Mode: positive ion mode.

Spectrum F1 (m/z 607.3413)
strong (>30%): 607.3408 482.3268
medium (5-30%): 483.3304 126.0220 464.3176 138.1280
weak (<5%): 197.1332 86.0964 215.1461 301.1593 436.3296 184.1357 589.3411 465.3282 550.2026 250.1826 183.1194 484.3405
Tentative formulas, best first: C32H51N2O7S+ (score 0.14, explains 82%). By mass alone: 138.1280 C9H16N+, 86.0964 C5H12N+. RT = 203 s

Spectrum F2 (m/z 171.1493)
strong (>30%): 171.1491 [C9H19N2O+ precursor] 89.0709 [C3H9N2O+ (loss of C6H10)] 72.0446 [C3H6NO+ (loss of C6H13N)] 150.0141
medium (5-30%): 148.9774 122.0194 83.0856 [C6H11+ (loss of C3H8N2O)] 130.9682 132.0054 55.0551 [C4H7+] 125.9627
weak (<5%): 90.0750 107.9512 126.0926 109.9595 89.9404
[M+H]+ of C9H18N2O; best candidate, uncertain: 3-Cyclohexyl-1,1-dimethylurea, CN(C)C(=O)NC1CCCCC1. Confidence 0.62. RT = 201 s.
Candidates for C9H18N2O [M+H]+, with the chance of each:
- 3-Cyclohexyl-1,1-dimethylurea, CN(C)C(=O)NC1CCCCC1: 0.62
- none of these: 0.38

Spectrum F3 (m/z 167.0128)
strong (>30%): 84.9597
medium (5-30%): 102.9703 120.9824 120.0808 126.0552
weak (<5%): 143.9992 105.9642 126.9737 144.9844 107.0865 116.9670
Likely calcium adduct ion: CaC5H7N2O2+. Confidence 0.89. RT = 203 s

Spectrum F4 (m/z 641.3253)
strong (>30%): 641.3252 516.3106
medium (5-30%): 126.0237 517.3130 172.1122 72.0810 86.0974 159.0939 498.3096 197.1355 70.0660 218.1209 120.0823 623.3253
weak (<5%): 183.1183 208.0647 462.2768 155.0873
By mass alone: 172.1122 C12H14N+, 86.0974 C5H12N+, 72.0810 C4H10N+, 70.0660 C4H8N+. Possible markers: 86.0974 (leucine or isoleucine immonium). RT = 208 s

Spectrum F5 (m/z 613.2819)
strong (>30%): 462.2673 337.2518 126.0220 [C2H8NO3S+] 463.2705 480.2780 [C22H42NO10+]
medium (5-30%): 319.2414 498.2887 209.1324 227.1430 [C16H19O+] 208.0638 [C7H14NO4S+] 338.2551 481.2815 213.1638 [C16H21+] 199.1483 [C15H19+] 227.1783 [C17H23+] 159.1167 [C12H15+] 320.2448 499.2913
Tentatively 3-Sulfocholyltaurine, CC(CCC(=O)NCCS(=O)(=O)O)C1CCC2C3C(O)CC4CC(OS(=O)(=O)O)CCC4(C)C3CC(O)C12C or a related isomer (C26H45NO10S2, [M+NH4]+). Class: Steroids and steroid derivatives. Confidence 0.52. RT = 197 s.
Candidates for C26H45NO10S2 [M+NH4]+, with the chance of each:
- 3-Sulfocholyltaurine, CC(CCC(=O)NCCS(=O)(=O)O)C1CCC2C3C(O)CC4CC(OS(=O)(=O)O)CCC4(C)C3CC(O)C12C: 0.28
- CC(CCC(=O)NCCS(=O)(=O)O)C1CCC2C3C(OS(=O)(=O)O)CC4CC(O)CCC4(C)C3CC(O)C12C: 0.14
- CC(CCC(=O)NCCS(=O)(=O)O)C1CCC2C3C(O)CC4CC(O)CCC4(C)C3CC(OS(=O)(=O)O)C12C (in silico): 0.03
- none of these: 0.55

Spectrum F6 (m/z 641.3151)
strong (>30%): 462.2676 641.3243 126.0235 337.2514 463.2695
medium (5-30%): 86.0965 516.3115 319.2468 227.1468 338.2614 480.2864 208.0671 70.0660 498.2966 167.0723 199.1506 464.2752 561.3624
By mass alone: 86.0965 C5H12N+, 70.0660 C4H8N+. Possible markers: 86.0965 (leucine or isoleucine immonium), 70.0660 (proline immonium). RT = 197 s

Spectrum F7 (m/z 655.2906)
strong (>30%): 462.2671 [C26H40NO4S+] 337.2515 126.0221 [C2H8NO3S+] 463.2695
medium (5-30%): 480.2772 [C26H42NO5S+] 319.2411 209.1357 [C13H21S+] 208.0639 [C7H14NO4S+] 227.1467 [C13H23OS+] 498.2978 338.2613 [C24H34O+•] 213.1668 [C13H25S+] 70.0659 [C4H8N+] 199.1512 [C12H23S+] 86.0973 [C5H12N+] 481.2863 159.1184 227.1805 [C17H23+]
Ion C28H51N2O11S2+, likely [M+NH4]+ of C28H47NO11S2; structure open. Confidence 0.75. RT = 200 s

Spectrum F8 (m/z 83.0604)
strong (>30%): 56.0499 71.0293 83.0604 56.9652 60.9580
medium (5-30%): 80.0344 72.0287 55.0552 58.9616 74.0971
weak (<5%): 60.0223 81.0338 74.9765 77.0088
Composition C4H7N2+; not identified further. This scan alone may not settle the call. Much of the strong signal is not assigned to this ion. RT = 204 s

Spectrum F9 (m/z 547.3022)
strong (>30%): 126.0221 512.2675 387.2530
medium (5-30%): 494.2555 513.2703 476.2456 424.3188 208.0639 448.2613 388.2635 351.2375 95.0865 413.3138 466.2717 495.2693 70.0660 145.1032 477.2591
Neutral losses: H2O + NH3 to 512.2675. By mass alone: 70.0660 C4H8N+. RT = 207 s

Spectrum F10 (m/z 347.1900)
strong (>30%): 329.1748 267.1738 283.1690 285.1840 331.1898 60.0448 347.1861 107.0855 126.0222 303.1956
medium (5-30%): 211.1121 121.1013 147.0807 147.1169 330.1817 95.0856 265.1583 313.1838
By mass alone: 147.1169 C11H15+, 121.1013 C9H13+, 107.0855 C8H11+, 95.0856 C7H11+, 60.0448 C2H6NO+. RT = 198 s

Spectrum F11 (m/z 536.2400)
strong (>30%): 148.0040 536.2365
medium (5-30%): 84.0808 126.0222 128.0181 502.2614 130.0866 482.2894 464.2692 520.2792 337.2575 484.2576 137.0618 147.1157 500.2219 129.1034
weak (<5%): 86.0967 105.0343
By mass alone: 130.0866 C6H12NO2+, 84.0808 C5H10N+. Possible markers: 84.0808 (lysine or pipecolate immonium). RT = 196 s

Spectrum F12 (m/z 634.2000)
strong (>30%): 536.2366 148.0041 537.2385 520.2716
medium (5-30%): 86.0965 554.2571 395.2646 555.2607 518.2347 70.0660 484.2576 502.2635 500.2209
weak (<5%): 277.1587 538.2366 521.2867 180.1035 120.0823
By mass alone: 86.0965 C5H12N+, 70.0660 C4H8N+. Possible markers: 86.0965 (leucine or isoleucine immonium). RT = 206 s

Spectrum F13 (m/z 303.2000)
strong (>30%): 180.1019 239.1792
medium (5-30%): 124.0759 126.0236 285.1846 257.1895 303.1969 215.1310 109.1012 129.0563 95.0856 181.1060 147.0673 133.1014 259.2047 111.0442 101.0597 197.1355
By mass alone: 109.1012 C8H13+, 95.0856 C7H11+. RT = 203 s

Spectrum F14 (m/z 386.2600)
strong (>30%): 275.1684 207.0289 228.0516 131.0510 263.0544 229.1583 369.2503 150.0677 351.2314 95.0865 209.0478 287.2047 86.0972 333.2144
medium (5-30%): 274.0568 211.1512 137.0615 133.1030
By mass alone: 86.0972 C5H12N+. Possible markers: 86.0972 (leucine or isoleucine immonium). RT = 203 s

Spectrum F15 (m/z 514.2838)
strong (>30%): 126.0220 [C2H8NO3S+] 353.2471 [C24H33O2+] 478.2623 [C26H40NO5S+ (loss of 2 H2O)]
medium (5-30%): 335.2361 [C24H31O+] 462.2668 208.0638 [C7H14NO4S+] 243.1739 [C17H23O+] 337.2516 [C24H33O+] 479.2655 229.1584 [C16H21O+] 354.2505 227.1430 [C16H19O+] 225.1636 [C17H21+] 133.1013 [C10H13+] 213.1637 [C16H21+] 211.1481 [C16H19+] 199.1484 [C15H19+] 159.1168 [C12H15+]
Likely CC(CCC(=O)NCCS(=O)(=O)O)C1CCC2C3C(O)CC4CC(=O)CCC4(C)C3CC(O)C12C or a close isomer (C26H43NO7S, [M+H]+). Class: Steroids and steroid derivatives. Confidence 0.73. RT = 200 s

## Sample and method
Organism or sample type: Mus musculus
MS platform: Q Exactive
Time: age 13.5 weeks
Medium: high-fat diet
Health: obstructive sleep apnea model
Treatment: intermittent hypoxia and hypercapnia
Method: RPLC positive mode Q Exactive
Genotype: Ldlr knockout
Material: feces
Study: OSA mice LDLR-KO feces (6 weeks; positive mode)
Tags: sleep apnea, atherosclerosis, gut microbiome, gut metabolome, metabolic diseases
